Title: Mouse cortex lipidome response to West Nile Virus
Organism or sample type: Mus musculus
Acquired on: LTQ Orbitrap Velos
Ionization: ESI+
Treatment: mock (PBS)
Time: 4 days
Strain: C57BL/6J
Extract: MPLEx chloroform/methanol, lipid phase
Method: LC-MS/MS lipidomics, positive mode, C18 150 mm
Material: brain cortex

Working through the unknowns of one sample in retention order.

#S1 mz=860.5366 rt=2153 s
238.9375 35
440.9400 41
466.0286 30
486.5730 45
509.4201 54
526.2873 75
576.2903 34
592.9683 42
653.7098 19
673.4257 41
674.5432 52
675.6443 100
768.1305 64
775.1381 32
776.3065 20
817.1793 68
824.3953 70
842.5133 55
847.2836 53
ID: Ion formula probably C48H79NO10P+. This ion alone may not settle the call.

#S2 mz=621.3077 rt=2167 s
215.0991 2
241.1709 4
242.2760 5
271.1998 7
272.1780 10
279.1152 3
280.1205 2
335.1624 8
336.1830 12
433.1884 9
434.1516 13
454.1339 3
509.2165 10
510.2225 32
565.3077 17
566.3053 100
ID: Ion formula C33H51O7P2+; adduct and structure open. This scan alone may not settle the call. Some main peaks are unassigned, so the spectrum may be mixed.

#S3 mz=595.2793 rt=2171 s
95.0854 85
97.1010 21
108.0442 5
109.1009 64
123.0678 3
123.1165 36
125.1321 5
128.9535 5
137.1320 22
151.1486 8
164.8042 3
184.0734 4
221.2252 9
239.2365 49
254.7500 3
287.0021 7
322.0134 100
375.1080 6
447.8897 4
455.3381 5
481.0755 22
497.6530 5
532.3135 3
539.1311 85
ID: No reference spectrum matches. No formula scored well. Small ions: 151.1486 C11H19+, 137.1320 C10H17+, 125.1321 C9H17+, 123.1165 C9H15+, 109.1009 C8H13+, 108.0442 C6H6NO+, 97.1010 C7H13+, 95.0854 C7H11+.

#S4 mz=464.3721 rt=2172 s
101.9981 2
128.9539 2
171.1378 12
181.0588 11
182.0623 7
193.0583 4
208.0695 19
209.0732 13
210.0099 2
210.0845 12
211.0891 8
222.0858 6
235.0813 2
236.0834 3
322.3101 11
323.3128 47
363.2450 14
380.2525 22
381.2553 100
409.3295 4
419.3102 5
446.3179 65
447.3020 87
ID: Ion formula probably C28H50NO4+. This scan alone may not settle the call. Some main peaks are unassigned, so the spectrum may be mixed.

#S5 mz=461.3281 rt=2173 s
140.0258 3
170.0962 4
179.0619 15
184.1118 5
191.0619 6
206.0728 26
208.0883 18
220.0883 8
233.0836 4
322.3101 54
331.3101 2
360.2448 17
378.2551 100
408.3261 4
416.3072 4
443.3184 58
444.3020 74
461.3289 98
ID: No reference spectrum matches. Tentative formulas, best first: C28H46ClN2O+, score 0.21. Losses from the precursor: NH3 to 444.3020, H2O to 443.3184.

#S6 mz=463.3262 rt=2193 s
170.1550 2
208.0561 6
210.0871 9 C9H12N3O3+
322.2831 32 C19H36N3O+
323.3898 7
324.3078 3
362.2870 8
379.2536 3
380.2561 21
444.3833 10
445.3164 81 C25H41N4O3+
446.2964 100
447.3727 6
ID: Ion formula probably C25H43N4O4+. (p = 0.65)

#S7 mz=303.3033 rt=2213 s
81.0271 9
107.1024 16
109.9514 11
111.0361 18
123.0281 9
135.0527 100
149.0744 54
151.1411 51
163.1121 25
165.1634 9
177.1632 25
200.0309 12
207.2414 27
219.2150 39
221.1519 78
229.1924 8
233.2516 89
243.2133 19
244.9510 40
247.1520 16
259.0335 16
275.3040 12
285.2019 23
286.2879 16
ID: Ion formula C22H39+; adduct and structure open. This scan alone may not settle the call. Some main peaks are unassigned, so the spectrum may be mixed.

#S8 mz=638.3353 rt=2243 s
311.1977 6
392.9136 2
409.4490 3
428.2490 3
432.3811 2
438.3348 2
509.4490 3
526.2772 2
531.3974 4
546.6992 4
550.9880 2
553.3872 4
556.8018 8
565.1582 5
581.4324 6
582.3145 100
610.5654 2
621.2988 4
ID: Ion formula probably C33H54NO7P2+. This ion alone may not settle the call.

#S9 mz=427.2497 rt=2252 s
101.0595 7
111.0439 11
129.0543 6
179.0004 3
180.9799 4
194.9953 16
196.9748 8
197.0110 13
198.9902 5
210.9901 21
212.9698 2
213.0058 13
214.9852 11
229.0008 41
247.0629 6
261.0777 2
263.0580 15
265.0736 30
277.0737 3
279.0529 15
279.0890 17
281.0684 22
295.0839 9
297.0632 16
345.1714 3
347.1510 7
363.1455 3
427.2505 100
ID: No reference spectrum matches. No formula scored well. Small ions: 129.0543 C6H9O3+, 111.0439 C6H7O2+, 101.0595 C5H9O2+.

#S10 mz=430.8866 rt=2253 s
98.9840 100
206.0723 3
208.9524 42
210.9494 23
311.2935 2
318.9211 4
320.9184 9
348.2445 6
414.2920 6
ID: Reads as inorganic or metal-containing ion. (p = 0.80)

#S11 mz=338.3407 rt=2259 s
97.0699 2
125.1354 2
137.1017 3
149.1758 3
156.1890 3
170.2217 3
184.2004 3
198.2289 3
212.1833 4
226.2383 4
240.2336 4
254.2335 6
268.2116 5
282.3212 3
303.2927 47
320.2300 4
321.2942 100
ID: Ion formula C22H44NO+; adduct and structure open. This scan alone may not settle the call. Some main peaks are unassigned, so the spectrum may be mixed.

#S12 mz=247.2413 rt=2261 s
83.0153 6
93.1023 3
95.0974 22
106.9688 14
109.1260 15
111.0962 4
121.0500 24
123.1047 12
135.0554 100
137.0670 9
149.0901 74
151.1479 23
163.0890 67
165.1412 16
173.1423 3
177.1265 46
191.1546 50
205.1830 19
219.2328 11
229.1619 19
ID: Ion formula C18H31+; adduct and structure open. This scan alone may not settle the call. Some main peaks are unassigned, so the spectrum may be mixed.

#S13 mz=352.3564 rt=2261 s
95.0854 26 C7H11+
97.0646 9 C6H9O+
97.1010 39 C7H13+
100.0755 13 C5H10NO+
107.0852 9 C8H11+
109.1009 24 C8H13+
111.0803 11 C7H11O+
111.1166 21 C8H15+
114.0911 23 C6H12NO+
121.1008 19 C9H13+
123.1165 14 C9H15+
125.0959 14 C8H13O+
128.1067 19 C7H14NO+
135.1165 24 C10H15+
139.1113 12 C9H15O+
142.1224 15 C8H16NO+
149.1320 22 C11H17+
153.1271 11 C10H17O+
156.1380 11 C9H18NO+
163.1477 17 C12H19+
167.1426 8 C11H19O+
170.1534 9 C10H20NO+
177.1634 12 C13H21+
184.1689 9 C11H22NO+
205.1943 9
317.3191 28 C23H41+
335.3298 18 C23H43O+
352.3563 100 C23H46NO+ (precursor)
ID: A weak lead: FA 23:1 amide, C23H45NO, [M+H]+. (p = 0.52)

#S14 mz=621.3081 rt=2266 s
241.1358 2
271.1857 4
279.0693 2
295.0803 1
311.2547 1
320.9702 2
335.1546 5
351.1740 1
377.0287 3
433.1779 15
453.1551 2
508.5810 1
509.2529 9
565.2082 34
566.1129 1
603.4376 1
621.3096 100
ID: Ion formula C33H51O7P2+; adduct and structure open. This scan alone may not settle the call.

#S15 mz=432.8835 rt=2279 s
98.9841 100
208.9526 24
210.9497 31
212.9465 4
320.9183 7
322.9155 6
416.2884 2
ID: Reads as inorganic or metal-containing ion. (p = 0.80)

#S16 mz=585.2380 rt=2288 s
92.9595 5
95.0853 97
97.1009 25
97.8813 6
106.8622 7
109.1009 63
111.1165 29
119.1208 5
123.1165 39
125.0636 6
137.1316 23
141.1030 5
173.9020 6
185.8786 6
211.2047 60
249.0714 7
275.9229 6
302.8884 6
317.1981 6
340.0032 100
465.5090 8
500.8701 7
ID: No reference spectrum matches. No formula scored well. Small ions: 137.1316 C10H17+, 123.1165 C9H15+, 111.1165 C8H15+, 109.1009 C8H13+, 97.1009 C7H13+, 95.0853 C7H11+.

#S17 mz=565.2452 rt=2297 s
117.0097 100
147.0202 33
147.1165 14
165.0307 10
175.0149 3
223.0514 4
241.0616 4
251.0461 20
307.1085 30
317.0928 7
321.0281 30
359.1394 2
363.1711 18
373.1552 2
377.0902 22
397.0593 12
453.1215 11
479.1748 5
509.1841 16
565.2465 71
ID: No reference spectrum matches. Tentative formulas, best first: C29H43O7P2+, score 0.15. Losses from the precursor: C4H8 to 509.1841. Small ions: 147.1165 C11H15+.

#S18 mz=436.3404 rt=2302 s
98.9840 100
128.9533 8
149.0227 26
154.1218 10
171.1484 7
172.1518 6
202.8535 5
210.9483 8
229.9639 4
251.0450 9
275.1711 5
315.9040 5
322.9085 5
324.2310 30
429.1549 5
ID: Ion formula probably C26H46NO4+. This scan alone may not settle the call.

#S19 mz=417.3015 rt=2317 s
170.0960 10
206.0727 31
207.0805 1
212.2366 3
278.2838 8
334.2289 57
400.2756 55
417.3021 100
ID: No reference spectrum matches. Tentative formulas, best first: C26H42ClN2+, score 0.45. Losses from the precursor: NH3 to 400.2756. Small ions: 170.0960 C12H12N+.
